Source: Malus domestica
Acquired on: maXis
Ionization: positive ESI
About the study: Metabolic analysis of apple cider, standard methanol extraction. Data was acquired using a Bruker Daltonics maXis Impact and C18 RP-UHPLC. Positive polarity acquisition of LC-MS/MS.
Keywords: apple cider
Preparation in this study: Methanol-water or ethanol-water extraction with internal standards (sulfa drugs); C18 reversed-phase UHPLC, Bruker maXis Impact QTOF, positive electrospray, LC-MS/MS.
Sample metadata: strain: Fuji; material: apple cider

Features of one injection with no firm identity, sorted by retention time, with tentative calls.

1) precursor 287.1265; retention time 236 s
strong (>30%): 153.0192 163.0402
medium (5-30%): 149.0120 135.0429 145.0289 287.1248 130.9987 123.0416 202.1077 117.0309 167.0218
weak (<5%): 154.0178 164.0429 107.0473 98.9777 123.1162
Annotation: Probably not a sample metabolite as such: calcium adduct ion, CaC9H24N2O4Na+.

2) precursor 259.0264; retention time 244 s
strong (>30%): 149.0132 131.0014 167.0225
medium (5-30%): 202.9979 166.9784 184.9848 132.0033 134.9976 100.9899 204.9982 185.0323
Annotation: Likely metal adduct ion.

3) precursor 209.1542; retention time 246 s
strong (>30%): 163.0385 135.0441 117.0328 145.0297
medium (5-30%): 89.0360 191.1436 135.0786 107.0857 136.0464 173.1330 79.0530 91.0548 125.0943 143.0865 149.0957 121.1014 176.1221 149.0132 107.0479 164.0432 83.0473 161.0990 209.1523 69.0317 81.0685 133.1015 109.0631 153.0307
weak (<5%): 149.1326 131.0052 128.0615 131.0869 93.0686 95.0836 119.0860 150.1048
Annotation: The ion is C13H21O2+. A better scan would help confirm this. Some main peaks are unassigned, so the spectrum may be mixed.

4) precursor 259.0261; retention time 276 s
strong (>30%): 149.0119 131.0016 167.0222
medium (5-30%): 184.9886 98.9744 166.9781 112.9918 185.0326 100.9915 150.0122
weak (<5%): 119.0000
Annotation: Likely metal adduct ion.

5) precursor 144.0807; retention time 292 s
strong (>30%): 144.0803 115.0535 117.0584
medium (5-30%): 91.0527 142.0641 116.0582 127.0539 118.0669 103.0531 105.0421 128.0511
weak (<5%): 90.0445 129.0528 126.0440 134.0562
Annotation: Best ion formula, uncertain: C10H10N+. A better scan would help confirm this.

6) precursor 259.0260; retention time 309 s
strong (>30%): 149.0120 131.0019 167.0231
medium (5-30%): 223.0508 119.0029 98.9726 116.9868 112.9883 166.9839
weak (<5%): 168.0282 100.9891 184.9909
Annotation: Likely metal adduct ion.

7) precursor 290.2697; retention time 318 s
strong (>30%): 242.2478 [C15H32NO+ loss of CH4O2] 290.2705 [C16H36NO3+ precursor]
medium (5-30%): 88.0749 [C4H10NO+] 243.2518 118.0833 149.0145
weak (<5%): 272.2571 [C16H34NO2+ loss of H2O] 158.9983 105.0695 140.0205 74.0598 177.0082
Annotation: Best ion formula, uncertain: C16H36NO3+. A better scan would help confirm this.

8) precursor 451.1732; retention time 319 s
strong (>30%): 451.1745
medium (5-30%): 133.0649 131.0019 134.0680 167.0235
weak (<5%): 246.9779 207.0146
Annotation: Best ion formula, uncertain: C24H28NaO7+. This ion alone may not settle the call.

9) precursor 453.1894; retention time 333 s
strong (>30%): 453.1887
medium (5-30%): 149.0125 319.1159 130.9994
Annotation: The ion is C24H30NaO7+. This ion alone may not settle the call.

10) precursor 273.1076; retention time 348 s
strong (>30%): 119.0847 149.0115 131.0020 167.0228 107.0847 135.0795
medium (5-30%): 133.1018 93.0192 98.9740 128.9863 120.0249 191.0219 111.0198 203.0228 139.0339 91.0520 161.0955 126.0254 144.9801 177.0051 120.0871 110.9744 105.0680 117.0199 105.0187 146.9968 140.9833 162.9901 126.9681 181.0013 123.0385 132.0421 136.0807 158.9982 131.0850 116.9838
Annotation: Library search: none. No formula scored well. Fragments with one fitting formula: 133.1018 C10H13+, 131.0850 C10H11+, 105.0187 C3H5O4+.

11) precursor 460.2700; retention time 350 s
strong (>30%): 119.0848 135.0802
medium (5-30%): 107.0845 120.0884 129.0543 136.0831
weak (<5%): 281.1389 415.2142 133.0642 111.0431 147.0652
Annotation: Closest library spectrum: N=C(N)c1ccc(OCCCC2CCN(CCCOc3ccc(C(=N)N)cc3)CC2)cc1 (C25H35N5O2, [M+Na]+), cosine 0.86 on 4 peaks; too weak to name it. No formula scored well. Fragments with one fitting formula: 119.0848 C9H11+.

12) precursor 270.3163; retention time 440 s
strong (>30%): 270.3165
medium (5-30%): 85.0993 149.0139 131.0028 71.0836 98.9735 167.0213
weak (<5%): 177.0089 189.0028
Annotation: The ion is C18H40N+. A better scan would help confirm this.

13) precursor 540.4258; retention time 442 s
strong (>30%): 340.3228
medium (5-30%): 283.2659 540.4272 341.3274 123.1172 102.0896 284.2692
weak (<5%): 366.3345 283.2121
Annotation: The ion is C31H58NO6+.

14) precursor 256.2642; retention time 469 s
strong (>30%): 256.2642 [C16H34NO+ precursor]
medium (5-30%): 149.0125 102.0906 [C5H12NO+] 88.0755 [C4H10NO+]
weak (<5%): 131.0015 116.1064 [C6H14NO+] 74.0588 [C3H8NO+] 130.1232 [C7H16NO+] 167.0217 83.0848 [C6H11+]
Annotation: C16H34NO+; most likely C16H33NO as [M+H]+. No structure assigned. Class: Fatty Acyls.
Candidates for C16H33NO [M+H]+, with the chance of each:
- Palmitamide, CCCCCCCCCCCCCCCC(N)=O 30%
- N-methylpentadecanamide, CCCCCCCCCCCCCCC(=O)NC 3%
- none of these 67%

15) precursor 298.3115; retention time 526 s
strong (>30%): 298.3121 [C19H40NO+ precursor] 256.2643 [C16H34NO+ loss of C3H6]
medium (5-30%): 257.2671 102.0920 [C5H12NO+]
Annotation: C19H40NO+; most likely C19H39NO as [M+H]+. No structure assigned. Class: Fatty Acyls.
Candidates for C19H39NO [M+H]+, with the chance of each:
- Hexadecanoic acid propylamide, CCCCCCCCCCCCCCCC(=O)NCCC 15%
- Palmitoylisopropylamide, CCCCCCCCCCCCCCCC(=O)NC(C)C 9%
- none of these 76%

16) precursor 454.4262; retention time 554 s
strong (>30%): 270.3157 [C18H40N+] 184.1341 [C10H18NO2+] 138.1280 [C9H16N+] 166.1236 436.4166 [C28H54NO2+ loss of H2O] 408.4192 [C27H54NO+ loss of CH2O2]
medium (5-30%): 271.3183 268.3018 409.4239 185.1356 139.1326 437.4168 167.1254 366.3695 [C24H48NO+ loss of C4H8O2] 271.2877 121.1014 [C9H13+]
weak (<5%): 269.3079 95.0842 139.1111 85.0992
Annotation: Tentatively 10-(octadecylamino)-10-oxodecanoic acid, CCCCCCCCCCCCCCCCCCNC(=O)CCCCCCCCC(=O)O or a related isomer (C28H55NO3, [M+H]+). Class: Fatty Acyls.
Candidates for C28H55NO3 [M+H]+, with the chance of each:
- 10-(octadecylamino)-10-oxodecanoic acid, CCCCCCCCCCCCCCCCCCNC(=O)CCCCCCCCC(=O)O 69%
- none of these 31%
